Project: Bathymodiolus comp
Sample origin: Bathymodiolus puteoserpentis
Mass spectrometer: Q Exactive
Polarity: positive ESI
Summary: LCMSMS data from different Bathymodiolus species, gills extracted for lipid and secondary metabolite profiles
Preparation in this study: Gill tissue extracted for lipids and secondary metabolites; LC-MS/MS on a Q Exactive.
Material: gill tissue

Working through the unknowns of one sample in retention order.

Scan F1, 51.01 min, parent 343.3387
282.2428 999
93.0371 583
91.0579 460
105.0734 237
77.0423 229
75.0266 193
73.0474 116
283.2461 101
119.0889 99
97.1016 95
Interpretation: By mass alone: 97.1016 C7H13+.

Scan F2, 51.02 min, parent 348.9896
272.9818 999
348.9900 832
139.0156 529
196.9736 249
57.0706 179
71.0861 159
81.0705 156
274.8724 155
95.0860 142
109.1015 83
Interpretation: The ion is C9H18Cl3NaO4P+.

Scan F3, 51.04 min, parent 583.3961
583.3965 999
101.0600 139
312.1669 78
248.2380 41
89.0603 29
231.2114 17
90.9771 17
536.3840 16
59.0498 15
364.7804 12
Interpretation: By mass alone: 101.0600 C5H9O2+, 89.0603 C4H9O2+, 59.0498 C3H7O+. Often a marker: 89.0603 (polyethylene glycol unit); isomers are possible. Formula candidates: C31H55N2O8+ 0.16.
